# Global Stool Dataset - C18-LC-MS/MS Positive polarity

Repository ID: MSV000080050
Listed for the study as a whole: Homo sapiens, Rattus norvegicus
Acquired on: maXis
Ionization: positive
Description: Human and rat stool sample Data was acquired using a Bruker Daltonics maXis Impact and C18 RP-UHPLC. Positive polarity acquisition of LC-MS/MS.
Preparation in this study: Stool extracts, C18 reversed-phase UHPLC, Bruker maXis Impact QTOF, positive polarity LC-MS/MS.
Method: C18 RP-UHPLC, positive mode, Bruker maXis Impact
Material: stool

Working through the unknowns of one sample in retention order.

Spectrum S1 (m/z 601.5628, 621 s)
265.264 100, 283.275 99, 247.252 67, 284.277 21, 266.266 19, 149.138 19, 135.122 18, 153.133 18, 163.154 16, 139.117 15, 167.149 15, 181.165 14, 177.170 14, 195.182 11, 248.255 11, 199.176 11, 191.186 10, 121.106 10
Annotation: Small ions: 163.154 C6H19N4O+, 149.138 C5H17N4O+.

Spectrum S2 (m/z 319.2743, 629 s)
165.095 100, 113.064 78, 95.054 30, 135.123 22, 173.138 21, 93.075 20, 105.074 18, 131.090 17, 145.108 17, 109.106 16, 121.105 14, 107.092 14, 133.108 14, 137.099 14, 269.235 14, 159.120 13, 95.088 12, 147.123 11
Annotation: Not annotated.

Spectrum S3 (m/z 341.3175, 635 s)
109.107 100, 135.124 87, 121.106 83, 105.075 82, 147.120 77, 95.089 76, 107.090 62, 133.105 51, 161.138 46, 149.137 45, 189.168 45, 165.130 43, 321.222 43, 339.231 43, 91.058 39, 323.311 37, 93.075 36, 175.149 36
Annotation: Not annotated.

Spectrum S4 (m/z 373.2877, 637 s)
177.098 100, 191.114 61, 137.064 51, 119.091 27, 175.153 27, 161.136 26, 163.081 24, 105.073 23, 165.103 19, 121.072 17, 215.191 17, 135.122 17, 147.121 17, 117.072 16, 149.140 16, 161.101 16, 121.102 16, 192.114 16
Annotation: Small ions: 149.140 C5H17N4O+, 121.102 C9H13+.

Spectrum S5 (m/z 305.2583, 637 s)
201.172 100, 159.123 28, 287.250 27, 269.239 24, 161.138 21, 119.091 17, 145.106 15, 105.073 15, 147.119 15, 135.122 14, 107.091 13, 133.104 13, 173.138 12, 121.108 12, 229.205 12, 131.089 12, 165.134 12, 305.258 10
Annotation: No annotation.

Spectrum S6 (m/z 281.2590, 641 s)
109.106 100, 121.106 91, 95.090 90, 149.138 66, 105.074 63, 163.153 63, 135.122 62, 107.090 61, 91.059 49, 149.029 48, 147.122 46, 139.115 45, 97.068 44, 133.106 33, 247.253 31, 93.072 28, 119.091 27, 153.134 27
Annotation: Best ion formula, uncertain: C17H33N2O+. Some main peaks are unassigned, so the spectrum may be mixed.

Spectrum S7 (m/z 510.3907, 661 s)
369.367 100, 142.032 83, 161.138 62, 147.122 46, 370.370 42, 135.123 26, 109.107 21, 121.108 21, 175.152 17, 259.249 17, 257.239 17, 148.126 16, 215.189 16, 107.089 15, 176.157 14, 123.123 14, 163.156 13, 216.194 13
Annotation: Small ions: 163.156 C6H19N4O+, 161.138 C6H17N4O+.

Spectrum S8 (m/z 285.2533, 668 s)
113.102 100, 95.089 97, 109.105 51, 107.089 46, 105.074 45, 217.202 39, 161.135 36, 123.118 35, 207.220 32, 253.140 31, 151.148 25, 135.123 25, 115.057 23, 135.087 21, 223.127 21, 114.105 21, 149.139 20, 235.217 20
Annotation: Small ions: 151.148 C11H19+.

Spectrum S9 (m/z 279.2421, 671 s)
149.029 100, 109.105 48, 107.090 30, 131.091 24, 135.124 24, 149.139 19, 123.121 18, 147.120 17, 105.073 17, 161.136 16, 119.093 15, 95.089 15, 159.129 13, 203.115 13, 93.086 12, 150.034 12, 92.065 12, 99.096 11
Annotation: No annotation.

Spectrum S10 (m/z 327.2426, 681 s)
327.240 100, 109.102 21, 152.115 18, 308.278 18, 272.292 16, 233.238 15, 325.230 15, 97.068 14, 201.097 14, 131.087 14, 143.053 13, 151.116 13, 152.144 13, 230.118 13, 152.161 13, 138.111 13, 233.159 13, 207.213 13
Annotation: Best ion formula, uncertain: C21H31N2O+. Some main peaks are unassigned, so the spectrum may be mixed.

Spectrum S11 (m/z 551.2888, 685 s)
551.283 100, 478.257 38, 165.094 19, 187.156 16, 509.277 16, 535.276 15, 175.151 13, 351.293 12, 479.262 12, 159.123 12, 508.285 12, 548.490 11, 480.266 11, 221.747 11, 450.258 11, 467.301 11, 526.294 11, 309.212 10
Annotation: Precursor loses C2H2O to 509.277, HNCO to 508.285. Ranked ion formulas (unconfirmed): C27H43N4O6S+ (score 0.11, explains 77%).

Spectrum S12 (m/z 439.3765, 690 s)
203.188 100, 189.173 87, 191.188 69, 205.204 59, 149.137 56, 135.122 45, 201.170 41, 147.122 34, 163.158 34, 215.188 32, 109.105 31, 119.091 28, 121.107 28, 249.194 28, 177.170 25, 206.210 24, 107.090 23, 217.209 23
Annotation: Small ions: 147.122 C5H15N4O+.

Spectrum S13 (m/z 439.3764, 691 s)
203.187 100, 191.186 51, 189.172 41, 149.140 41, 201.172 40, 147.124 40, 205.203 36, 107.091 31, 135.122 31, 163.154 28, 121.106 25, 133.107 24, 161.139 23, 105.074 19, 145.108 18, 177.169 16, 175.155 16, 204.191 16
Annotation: Small ions: 163.154 C6H19N4O+, 161.139 C6H17N4O+, 149.140 C5H17N4O+, 147.124 C5H15N4O+.

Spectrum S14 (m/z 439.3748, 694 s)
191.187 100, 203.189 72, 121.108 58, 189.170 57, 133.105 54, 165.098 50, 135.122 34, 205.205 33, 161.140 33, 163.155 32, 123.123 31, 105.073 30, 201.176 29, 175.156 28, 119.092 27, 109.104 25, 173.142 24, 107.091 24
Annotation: Small ions: 163.155 C6H19N4O+, 161.140 C6H17N4O+.

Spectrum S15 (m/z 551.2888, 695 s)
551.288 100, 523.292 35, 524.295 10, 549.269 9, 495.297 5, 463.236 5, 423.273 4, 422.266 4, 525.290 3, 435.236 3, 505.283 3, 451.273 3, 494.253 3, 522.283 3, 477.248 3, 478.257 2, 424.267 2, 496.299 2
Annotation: Precursor loses CO to 523.292. Ranked ion formulas (unconfirmed): C33H40N2NaO4+ (score 0.55, explains 84%); C35H39N2O4+ (score 0.32, explains 81%). The first would be C33H40N2O4 as [M+Na]+. Assuming C33H40N2NaO4+: peaks explained: 523.292 C32H40N2NaO3+, 505.283 C32H38N2NaO2+, 477.248 C30H34N2NaO2+.

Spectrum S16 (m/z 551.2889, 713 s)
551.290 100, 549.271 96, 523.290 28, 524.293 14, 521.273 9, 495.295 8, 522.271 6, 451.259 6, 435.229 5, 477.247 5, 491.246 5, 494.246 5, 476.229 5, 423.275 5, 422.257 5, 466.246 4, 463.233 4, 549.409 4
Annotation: Precursor loses CO to 523.290. Ranked ion formulas (unconfirmed): C33H40N2NaO4+ (score 0.30, explains 79%).

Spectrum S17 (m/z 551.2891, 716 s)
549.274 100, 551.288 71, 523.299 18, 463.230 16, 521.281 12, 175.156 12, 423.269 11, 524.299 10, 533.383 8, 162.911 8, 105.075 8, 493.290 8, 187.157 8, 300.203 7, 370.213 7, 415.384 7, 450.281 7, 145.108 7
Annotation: Precursor loses CH2O to 521.281.

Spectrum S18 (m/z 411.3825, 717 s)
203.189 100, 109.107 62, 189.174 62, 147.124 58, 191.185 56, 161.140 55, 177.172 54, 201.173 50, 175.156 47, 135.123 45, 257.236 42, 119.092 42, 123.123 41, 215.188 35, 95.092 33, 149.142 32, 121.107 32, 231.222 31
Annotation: Small ions: 161.140 C6H17N4O+, 147.124 C5H15N4O+.

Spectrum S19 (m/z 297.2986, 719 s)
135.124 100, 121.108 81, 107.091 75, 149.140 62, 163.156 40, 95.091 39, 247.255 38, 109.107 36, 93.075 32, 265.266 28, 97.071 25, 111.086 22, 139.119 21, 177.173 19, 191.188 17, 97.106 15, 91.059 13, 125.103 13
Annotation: Not annotated.

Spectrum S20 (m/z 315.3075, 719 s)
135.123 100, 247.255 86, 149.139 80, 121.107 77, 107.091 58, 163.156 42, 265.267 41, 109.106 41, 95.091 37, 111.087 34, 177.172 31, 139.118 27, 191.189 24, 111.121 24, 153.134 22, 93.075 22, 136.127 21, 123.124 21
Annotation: Unassigned.

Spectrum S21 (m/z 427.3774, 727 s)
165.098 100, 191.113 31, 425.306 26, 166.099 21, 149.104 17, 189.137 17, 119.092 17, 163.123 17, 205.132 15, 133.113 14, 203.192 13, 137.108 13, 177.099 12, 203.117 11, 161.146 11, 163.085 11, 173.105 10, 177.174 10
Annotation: Small ions: 137.108 C8H13N2+.

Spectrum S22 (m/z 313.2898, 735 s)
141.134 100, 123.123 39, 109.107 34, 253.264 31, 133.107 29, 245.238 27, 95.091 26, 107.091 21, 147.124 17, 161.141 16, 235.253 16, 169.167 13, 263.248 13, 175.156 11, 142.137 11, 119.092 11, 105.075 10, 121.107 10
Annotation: No confident match or formula.

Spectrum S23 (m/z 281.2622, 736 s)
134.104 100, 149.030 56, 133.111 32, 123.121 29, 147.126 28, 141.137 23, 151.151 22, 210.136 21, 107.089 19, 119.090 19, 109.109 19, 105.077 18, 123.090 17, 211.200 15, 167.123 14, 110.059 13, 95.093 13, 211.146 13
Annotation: No confident match or formula.

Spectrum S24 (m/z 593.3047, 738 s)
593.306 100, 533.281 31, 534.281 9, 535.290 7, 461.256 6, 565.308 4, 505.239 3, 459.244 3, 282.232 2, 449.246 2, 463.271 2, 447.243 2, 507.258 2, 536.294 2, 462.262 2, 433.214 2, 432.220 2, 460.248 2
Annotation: Precursor loses CO to 565.308, C2H4O2 to 533.281.

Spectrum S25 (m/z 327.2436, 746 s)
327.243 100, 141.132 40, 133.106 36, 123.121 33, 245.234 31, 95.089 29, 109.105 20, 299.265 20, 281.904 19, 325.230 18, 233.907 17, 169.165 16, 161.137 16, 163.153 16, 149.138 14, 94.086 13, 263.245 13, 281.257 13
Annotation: Small ions: 149.138 C5H17N4O+.
